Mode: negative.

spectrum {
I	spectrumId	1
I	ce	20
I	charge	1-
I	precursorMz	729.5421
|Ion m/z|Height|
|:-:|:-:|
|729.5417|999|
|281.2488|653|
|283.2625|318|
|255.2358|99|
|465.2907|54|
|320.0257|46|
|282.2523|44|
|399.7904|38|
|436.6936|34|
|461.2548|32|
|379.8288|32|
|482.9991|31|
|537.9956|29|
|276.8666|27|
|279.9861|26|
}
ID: Likely CCCCCCCCC=CCCCCCCCC(=O)OC(COC(=O)CCCCCCCCCCCCCCCCC)COP(=O)(O)OCC or a close isomer (C41H79O8P, [M-H]-). Likely class: Glycerophospholipids. Observed at 10.5 min.
Fragment ions: 729.5417 C41H78O8P- precursor; 283.2625 C18H35O2-; 281.2488 C18H33O2-
Possible structures for C41H79O8P [M-H]- (probability): CCCCCCCCC=CCCCCCCCC(=O)OC(COC(=O)CCCCCCCCCCCCCCC)COP(=O)(O)OCCCC (15%); CCCCCCCCC=CCCCCCCCC(=O)OC(COC(=O)CCCCCCCCCCCCCCCCC)COP(=O)(O)OCC (9%); CCCCCCCCC=CCCCCCCCC(=O)OC(COC(=O)CCCCCCCCCCCCCCCCCC)COP(=O)(O)OC (6%); something else (70%)

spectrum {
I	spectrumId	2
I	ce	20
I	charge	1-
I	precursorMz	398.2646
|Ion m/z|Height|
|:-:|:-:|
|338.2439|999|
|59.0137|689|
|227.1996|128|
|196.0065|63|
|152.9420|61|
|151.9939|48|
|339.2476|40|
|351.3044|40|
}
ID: Losses from the precursor: C2H4O2 to 338.2439. Small ions: 59.0137 C2H3O2-. Candidate ion formulas, none certain: C20H36N3O5-, score 0.30. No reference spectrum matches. Observed at 10.5 min.

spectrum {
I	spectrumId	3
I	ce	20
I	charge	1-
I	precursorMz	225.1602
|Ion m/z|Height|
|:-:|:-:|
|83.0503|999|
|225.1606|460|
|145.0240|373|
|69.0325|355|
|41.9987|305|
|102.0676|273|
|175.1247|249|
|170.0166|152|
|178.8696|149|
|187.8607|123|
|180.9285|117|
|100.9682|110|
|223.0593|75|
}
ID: Likely formula C12H22N2O2 ([M-H]-, ion C12H21N2O2-). Observed at 10.6 min.

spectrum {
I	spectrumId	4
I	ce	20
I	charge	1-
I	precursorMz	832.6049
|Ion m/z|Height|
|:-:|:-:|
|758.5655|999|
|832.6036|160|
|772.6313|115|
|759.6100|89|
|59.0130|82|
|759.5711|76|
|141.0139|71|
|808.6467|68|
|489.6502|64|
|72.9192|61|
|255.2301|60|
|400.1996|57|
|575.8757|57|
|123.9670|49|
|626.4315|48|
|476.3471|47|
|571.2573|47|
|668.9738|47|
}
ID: Tentatively the lipid PC 36:1 (C44H86NO8P, [M+HCOO]-). Observed at 10.6 min.
Fragment ions: 832.6036 C45H87NO10P- precursor; 758.5655 C42H81NO8P- (loss of C3H6O2); 59.0130 C2H3O2-

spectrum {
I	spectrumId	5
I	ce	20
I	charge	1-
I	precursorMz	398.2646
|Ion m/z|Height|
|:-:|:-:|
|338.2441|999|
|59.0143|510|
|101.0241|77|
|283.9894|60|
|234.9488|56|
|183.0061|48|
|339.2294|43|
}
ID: Tentative composition C20H36N3O5-. Observed at 10.6 min.
Fragment ions: 339.2294 C18H31N2O4- (loss of C2H5NO); 338.2441 C18H32N3O3- (loss of C2H4O2); 101.0241 C4H5O3-; 59.0143 C2H3O2-

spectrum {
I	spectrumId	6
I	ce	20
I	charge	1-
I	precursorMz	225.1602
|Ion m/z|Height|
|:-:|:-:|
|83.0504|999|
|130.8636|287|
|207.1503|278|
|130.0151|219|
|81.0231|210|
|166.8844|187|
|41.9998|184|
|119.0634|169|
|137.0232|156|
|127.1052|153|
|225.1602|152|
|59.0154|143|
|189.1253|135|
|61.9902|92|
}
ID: Likely formula C12H22N2O2 ([M-H]-, ion C12H21N2O2-). Observed at 10.6 min.

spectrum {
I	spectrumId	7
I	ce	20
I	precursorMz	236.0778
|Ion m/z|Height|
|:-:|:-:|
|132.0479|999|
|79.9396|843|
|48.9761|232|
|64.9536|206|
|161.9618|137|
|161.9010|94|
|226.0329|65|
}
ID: Candidate ion formulas, none certain: C9H18NO2S2-, score 0.39. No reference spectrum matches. Observed at 10.6 min.

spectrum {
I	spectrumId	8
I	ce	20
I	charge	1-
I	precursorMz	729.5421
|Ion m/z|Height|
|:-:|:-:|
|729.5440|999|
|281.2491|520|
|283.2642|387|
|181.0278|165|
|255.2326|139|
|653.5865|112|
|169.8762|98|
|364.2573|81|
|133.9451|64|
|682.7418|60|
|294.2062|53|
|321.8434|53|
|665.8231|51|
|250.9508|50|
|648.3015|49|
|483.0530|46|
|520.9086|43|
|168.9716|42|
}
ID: [M-H]- of C41H79O8P; a weak lead is CCCCCCCCC=CCCCCCCCC(=O)OC(COC(=O)CCCCCCCCCCCCCCCCC)COP(=O)(O)OCC or something close to it. Observed at 10.7 min.
Fragment ions: 729.5440 C41H78O8P- precursor; 283.2642 C18H35O2-; 281.2491 C18H33O2-; 255.2326 C16H31O2-
Possible structures for C41H79O8P [M-H]- (probability): CCCCCCCCC=CCCCCCCCC(=O)OC(COC(=O)CCCCCCCCCCCCCCC)COP(=O)(O)OCCCC (14%); CCCCCCCCC=CCCCCCCCC(=O)OC(COC(=O)CCCCCCCCCCCCCCCCC)COP(=O)(O)OCC (9%); CCCCCCCCC=CCCCCCCCC(=O)OC(COC(=O)CCCCCCCCCCCCCCCCCC)COP(=O)(O)OC (6%); CCCCCCCCCC=CCCCCCCCC(=O)OC(COC(=O)CCCCCCCCCCCCCCCCC)COP(=O)(O)OC (5%); something else (66%)

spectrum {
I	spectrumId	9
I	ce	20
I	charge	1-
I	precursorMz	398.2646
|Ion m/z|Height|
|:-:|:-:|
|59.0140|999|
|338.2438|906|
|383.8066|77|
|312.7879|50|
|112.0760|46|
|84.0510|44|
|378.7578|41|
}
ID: Tentative composition C20H36N3O5-. Observed at 10.7 min.
Fragment ions: 338.2438 C18H32N3O3- (loss of C2H4O2); 112.0760 C6H10NO-; 59.0140 C2H3O2-

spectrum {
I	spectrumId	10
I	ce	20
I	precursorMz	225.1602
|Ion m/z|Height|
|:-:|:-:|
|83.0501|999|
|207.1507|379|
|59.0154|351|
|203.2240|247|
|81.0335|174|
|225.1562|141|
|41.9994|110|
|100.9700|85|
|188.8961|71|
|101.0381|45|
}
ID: Tentative composition C12H21N2O2-. This scan alone may not settle the call. Observed at 10.7 min.
Fragment ions: 207.1507 C12H19N2O- (loss of H2O); 83.0501 C5H7O-; 81.0335 C5H5O-; 41.9994 CNO-

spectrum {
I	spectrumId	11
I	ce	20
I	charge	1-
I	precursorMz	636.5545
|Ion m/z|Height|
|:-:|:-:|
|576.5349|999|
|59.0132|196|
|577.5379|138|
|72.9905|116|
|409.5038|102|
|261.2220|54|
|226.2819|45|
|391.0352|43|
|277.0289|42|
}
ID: Tentatively the lipid Cer 37:2;O2 (C37H71NO3, [M+CH3COO]-). Observed at 10.7 min.
Fragment ions: 576.5349 C37H70NO3- (loss of C2H4O2); 261.2220 C18H29O-; 59.0132 C2H3O2-

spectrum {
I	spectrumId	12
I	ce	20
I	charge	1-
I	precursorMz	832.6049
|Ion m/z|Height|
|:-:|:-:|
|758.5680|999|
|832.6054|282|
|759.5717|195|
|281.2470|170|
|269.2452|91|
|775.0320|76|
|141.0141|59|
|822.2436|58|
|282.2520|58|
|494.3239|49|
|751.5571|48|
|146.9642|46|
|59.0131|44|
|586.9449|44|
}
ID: Probably PC 35:1, C43H84NO8P, as [M+CH3COO]-. Observed at 10.7 min.
Fragment ions: 832.6054 C45H87NO10P- precursor; 758.5680 C42H81NO8P- (loss of C3H6O2); 494.3239 C24H49NO7P-; 281.2470 C18H33O2-; 59.0131 C2H3O2-

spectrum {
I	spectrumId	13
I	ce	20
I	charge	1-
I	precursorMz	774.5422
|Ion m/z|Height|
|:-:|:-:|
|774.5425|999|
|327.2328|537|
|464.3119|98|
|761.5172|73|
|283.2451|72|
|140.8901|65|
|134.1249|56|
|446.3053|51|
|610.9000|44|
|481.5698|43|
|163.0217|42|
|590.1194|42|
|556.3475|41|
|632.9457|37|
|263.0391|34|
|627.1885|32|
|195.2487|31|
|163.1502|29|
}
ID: Likely formula C45H78NO7P ([M-H]-, ion C45H77NO7P-). Likely class: Glycerophospholipids. Observed at 10.8 min.
Fragment ions: 774.5425 C45H77NO7P- precursor; 464.3119 C23H47NO6P-; 327.2328 C22H31O2-

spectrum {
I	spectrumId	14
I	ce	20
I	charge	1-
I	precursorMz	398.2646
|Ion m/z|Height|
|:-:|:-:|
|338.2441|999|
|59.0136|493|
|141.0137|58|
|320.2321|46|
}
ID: Losses from the precursor: C2H4O2 to 338.2441. Small ions: 59.0136 C2H3O2-. Candidate ion formulas, none certain: C20H36N3O5-, score 0.28. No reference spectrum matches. Observed at 10.8 min.

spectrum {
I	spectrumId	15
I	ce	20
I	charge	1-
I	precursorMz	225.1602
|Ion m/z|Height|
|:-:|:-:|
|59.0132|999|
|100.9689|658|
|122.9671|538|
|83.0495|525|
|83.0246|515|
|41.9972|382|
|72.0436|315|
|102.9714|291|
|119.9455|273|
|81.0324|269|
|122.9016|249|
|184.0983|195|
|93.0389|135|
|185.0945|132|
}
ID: Composition C12H21N2O2-; not identified further. Much of the strong signal is not assigned to this ion. Observed at 10.8 min.

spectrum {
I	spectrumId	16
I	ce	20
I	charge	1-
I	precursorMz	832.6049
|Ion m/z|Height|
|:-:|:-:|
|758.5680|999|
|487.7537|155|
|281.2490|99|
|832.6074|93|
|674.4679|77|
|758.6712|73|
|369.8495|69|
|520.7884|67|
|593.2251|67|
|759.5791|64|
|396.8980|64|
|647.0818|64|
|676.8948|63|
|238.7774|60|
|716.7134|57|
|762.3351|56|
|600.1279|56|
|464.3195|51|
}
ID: Tentatively the lipid PC 36:1 (C44H86NO8P, [M+HCOO]-). Observed at 10.9 min.
Fragment ions: 832.6074 C45H87NO10P- precursor; 758.5680 C42H81NO8P- (loss of C3H6O2); 281.2490 C18H33O2-

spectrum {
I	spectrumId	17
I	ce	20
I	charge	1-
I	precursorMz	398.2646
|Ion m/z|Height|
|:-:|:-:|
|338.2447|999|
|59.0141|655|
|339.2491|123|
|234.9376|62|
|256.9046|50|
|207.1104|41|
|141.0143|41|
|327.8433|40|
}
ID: Losses from the precursor: C2H4O2 to 338.2447. Small ions: 59.0141 C2H3O2-. Candidate ion formulas, none certain: C20H36N3O5-, score 0.28. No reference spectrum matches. Observed at 10.9 min.

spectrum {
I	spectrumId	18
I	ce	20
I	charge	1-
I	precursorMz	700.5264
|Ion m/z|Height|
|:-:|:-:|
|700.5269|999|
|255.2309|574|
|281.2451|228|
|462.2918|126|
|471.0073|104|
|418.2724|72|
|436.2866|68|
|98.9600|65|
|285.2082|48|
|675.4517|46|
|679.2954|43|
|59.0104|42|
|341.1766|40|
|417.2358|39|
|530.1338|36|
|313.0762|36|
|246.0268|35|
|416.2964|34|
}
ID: Composition C39H75NO7P-; not identified further. Observed at 10.9 min.

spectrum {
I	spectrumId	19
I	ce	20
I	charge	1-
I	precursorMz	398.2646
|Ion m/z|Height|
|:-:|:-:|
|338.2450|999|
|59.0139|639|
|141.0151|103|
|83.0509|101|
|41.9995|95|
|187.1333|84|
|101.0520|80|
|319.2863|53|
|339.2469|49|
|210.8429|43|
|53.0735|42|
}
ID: Small ions: 59.0139 C2H3O2-. Candidate ion formulas, none certain: C20H36N3O5-, score 0.25. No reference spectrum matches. Observed at 11.0 min.

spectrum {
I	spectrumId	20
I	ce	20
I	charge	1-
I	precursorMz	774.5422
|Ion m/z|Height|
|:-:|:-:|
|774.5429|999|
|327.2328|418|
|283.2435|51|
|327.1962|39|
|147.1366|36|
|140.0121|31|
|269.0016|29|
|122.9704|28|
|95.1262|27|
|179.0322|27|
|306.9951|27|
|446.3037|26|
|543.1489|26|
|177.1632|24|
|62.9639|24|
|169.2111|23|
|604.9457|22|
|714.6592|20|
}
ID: Likely formula C45H78NO7P ([M-H]-, ion C45H77NO7P-). Likely class: Glycerophospholipids. Observed at 11.0 min.
Fragment ions: 774.5429 C45H77NO7P- precursor; 446.3037 C23H45NO5P-; 327.2328 C22H31O2-; 327.1962 C21H27O3-; 283.2435 C21H31-; 140.0121 C2H7NO4P-

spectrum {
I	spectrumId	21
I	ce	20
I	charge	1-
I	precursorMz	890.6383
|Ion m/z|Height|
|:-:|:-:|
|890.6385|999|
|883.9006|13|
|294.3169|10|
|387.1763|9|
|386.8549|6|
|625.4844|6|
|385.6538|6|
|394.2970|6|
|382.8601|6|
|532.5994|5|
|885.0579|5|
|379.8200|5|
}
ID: Tentative composition C48H92NO11S-. This scan alone may not settle the call. Observed at 11.0 min.

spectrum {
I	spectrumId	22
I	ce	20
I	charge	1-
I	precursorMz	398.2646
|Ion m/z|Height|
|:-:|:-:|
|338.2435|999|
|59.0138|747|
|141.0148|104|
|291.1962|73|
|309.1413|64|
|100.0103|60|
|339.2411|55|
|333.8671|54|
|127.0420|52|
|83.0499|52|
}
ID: Losses from the precursor: C2H4O2 to 338.2435. Candidate ion formulas, none certain: C20H36N3O5-, score 0.51. Assuming C20H36N3O5-: fragments: 338.2435 C18H32N3O3-, 291.1962 C18H27O3-, 83.0499 C5H7O-, 59.0138 C2H3O2-. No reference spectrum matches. Observed at 11.0 min.

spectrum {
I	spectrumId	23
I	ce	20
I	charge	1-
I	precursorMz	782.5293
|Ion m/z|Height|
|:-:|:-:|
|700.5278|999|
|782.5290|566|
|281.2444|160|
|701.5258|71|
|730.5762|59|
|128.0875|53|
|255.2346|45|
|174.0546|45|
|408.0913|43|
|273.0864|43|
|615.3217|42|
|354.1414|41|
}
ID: Formula: undetermined. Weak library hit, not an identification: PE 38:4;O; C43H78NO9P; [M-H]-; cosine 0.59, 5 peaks. Observed at 11.0 min.

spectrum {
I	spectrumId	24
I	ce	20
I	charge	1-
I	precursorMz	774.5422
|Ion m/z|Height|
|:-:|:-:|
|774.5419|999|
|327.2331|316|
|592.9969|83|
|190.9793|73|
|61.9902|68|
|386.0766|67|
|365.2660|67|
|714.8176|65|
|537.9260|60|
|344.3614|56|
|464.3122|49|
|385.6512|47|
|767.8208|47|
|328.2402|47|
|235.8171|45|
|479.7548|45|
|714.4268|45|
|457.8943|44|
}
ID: Tentative composition C45H77NO7P-. Observed at 11.1 min.

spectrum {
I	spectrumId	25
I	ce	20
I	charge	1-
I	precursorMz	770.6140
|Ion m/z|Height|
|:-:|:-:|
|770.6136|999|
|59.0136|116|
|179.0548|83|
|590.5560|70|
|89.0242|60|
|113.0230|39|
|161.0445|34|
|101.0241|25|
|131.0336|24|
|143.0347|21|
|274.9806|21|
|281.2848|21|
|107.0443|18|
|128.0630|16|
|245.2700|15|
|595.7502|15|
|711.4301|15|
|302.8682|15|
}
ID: Likely formula C44H85NO9 ([M-H]-, ion C44H84NO9-). Observed at 11.1 min.
Fragment ions: 770.6136 C44H84NO9- precursor; 281.2848 C19H37O-; 179.0548 C6H11O6-; 161.0445 C6H9O5-; 143.0347 C6H7O4-; 128.0630 C10H8-•; 101.0241 C4H5O3-; 89.0242 C3H5O3-; 59.0136 C2H3O2-

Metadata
Source given for the study: Mesocricetus auratus
Instrument: Agilent 6545 QTOF
Sample: material: Brain; chromatography: Reversed phase; Agilent InfinityLab Poroshell 120 EC-C18 (100 x 3mm,2.7um)
Data set: Advanced Lipidomics Using UHPLC-ESI-QTOF-MS/MS Reveals Novel Lipids in Hibernating Syrian Hamsters
Repository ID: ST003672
